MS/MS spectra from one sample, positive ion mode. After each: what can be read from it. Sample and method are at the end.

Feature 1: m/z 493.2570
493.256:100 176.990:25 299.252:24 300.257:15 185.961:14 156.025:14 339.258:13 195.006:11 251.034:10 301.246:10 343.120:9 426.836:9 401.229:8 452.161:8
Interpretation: Tentative composition C21H43NaO9P+. This scan alone may not settle the call. Observed at 5.6 min.

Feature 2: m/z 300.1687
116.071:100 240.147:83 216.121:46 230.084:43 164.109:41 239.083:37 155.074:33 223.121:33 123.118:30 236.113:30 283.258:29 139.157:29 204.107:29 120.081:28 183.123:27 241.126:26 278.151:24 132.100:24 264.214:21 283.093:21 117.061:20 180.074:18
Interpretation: Losses from the precursor: C2H4O2 to 240.147. Low-mass fragments fit 123.118 C9H15+, 116.071 C5H10NO2+. No formula scored well. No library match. Observed at 2.6 min.

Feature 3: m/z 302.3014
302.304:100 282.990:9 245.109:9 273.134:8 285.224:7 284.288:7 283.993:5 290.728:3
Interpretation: Tentative composition C18H40NO2+. This scan alone may not settle the call. Observed at 5.3 min.

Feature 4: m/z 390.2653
166.051:100 326.269:89[C19H36NO3+ loss of CH4OS] 390.264:84[C20H40NO4S+ (precursor)] 167.037:18[C5H11O4S+] 326.231:18[C18H32NO4+ loss of C2H8S] 236.848:17 280.262:15[C18H34NO+] 113.132:14[C8H17+] 181.120:12[C11H17O2+] 120.047:11[C4H10NOS+] 332.179:11 347.310:11 372.268:11 367.125:10 328.272:10 249.981:10 287.094:10 372.235:9 100.044:9 326.203:8 327.263:8 333.150:6
Interpretation: Tentative composition C20H40NO4S+. Class: Carboxylic acids and derivatives. (p = 0.68). Observed at 5.9 min.

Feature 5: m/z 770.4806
473.274:100 770.478:66[C40H64N7O8+ (precursor)] 474.276:26 199.146:22[C15H19+] 376.221:12 245.123:12[C9H17N4O4+] 197.127:12[C10H17N2O2+] 475.285:10 572.344:9 329.082:8 280.202:6 342.179:6 279.164:6[C10H23N4O5+] 366.277:6 340.197:6 361.188:6 388.188:6 169.133:5[C9H17N2O+] 582.309:5 768.380:5 261.169:5 200.141:5
Interpretation: Likely formula C40H63N7O8 ([M+H]+, ion C40H64N7O8+). (p = 0.89). Observed at 3.7 min.
Candidates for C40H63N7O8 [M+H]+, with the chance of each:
- CC(C)CC(NC(=O)C(Cc1ccccc1)NC(=O)C1CCCN1C(=O)C1CCCN1C(=O)C(NC(=O)C(NC(=O)C(N)C(C)C)C(C)C)C(C)C)C(=O)O (in silico), p=15%
- none of these, p=85%

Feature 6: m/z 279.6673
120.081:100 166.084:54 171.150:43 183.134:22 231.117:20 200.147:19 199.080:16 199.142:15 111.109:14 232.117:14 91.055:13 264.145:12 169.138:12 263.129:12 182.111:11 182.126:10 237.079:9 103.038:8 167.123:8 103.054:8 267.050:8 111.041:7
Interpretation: No formula scored well. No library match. Observed at 3.1 min.

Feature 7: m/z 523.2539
523.253:100[C28H35N4O6+ (precursor)] 217.131:28 233.130:27 116.071:26[C5H10NO2+] 408.200:19 120.077:16[C3H10N3O2+] 199.075:16[C13H11O2+] 261.103:13[C17H13N2O+] 491.227:12[C27H31N4O5+ loss of CH4O] 261.133:12 377.240:12 160.069:12 266.111:12[C12H16N3O4+] 498.692:11 461.998:11 136.073:10 197.105:10 337.177:10 498.492:10 264.061:10[C11H10N3O5+] 238.117:10[C11H16N3O3+] 249.089:10[C17H13O2+]
Interpretation: Tentative composition C28H35N4O6+. (p = 0.58). Observed at 3.1 min.

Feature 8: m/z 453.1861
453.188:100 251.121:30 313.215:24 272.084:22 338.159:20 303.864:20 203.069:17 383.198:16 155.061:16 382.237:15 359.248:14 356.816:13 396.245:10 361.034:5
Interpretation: Ranked ion formulas (unconfirmed): C22H30KN4O4+ (68% of fragment height). The first would be C22H30N4O4 as [M+K]+. Under C22H30KN4O4+: fragments: 383.198 C22H27N2O4+, 272.084 C17H15KN+, 251.121 C16H20K+, 155.061 C10H7N2+. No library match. Observed at 4.9 min.

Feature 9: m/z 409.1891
205.100:100[C16H13+] 188.069:93[C11H10NO2+] 170.052:37 249.054:22[C16H9O3+] 293.048:17 159.079:16[C11H11O+] 363.074:16 206.097:15[C15H12N+] 348.950:15 351.022:15 388.251:8 341.242:6 404.945:4
Interpretation: Tentatively Tryptophan, NC(Cc1c[nH]c2ccccc12)C(=O)O (C11H12N2O2, [2M+H]+). Another ion of the same compound would help confirm this. (p = 0.50). Observed at 1.3 min.

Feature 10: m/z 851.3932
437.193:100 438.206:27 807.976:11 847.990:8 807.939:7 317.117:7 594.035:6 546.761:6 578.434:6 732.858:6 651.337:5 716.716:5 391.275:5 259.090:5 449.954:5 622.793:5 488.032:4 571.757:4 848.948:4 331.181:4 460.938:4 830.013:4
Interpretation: Tentative composition C48H60NaO12+. This scan alone may not settle the call. (p = 0.77). Observed at 5.2 min.

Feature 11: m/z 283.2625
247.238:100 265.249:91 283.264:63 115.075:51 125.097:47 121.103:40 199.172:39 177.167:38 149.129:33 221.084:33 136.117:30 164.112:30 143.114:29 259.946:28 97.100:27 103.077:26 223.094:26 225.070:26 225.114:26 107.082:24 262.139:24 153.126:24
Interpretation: Composition C18H35O2+; not identified further. Much of the strong signal is not assigned to this ion. Observed at 3.8 min.

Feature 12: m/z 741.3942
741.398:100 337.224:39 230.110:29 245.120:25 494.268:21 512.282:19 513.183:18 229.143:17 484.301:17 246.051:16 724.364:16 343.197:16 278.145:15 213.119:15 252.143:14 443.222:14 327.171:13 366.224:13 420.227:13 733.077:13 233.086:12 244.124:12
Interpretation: Losses from the precursor: NH3 to 724.364. Ranked ion formulas (unconfirmed): C40H57N2O11+ (87% of fragment height). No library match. Observed at 2.9 min.

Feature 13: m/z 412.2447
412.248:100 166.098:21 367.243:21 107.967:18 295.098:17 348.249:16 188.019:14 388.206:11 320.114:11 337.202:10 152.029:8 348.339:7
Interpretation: Composition C20H39NNaO4S+; not identified further. Another ion of the same compound would help confirm this. Observed at 5.9 min.

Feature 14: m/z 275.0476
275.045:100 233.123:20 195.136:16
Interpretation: Composition C13H11N2O3S+; not identified further. This scan alone may not settle the call. Observed at 3.8 min.

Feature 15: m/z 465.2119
205.097:100[C11H13N2O2+] 188.069:83[C11H10NO2+] 188.011:10 189.073:9 203.998:9 205.041:8 289.020:8 286.141:8 263.131:7[C16H15N4+] 335.098:7[C19H15N2O4+] 401.018:6 463.224:5
Interpretation: Tentative composition C25H29N4O5+. (p = 0.65). Observed at 1.3 min.
Candidates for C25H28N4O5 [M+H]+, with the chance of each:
- O=C(O)C(Cc1c[nH]c2ccccc12)NC(=O)C(Cc1ccc(O)cc1)NC(=O)C1CCCN1, p=15%
- O=C(O)C(Cc1c[nH]c2ccccc12)NC(=O)C(Cc1ccccc1)NC(=O)C1CC(O)CN1 (in silico), p=4%
- none of these, p=81%

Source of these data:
Species: Staphylococcus aureus
Mass spectrometer: maXis
Sample metadata: extract: ethyl acetate/methanol 50/50, SPE Oasis HLB; material: bacterial isolate extract; clinical group: atopic dermatitis
Project: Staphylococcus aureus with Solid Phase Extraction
Keywords: metabolomics, LC-MS
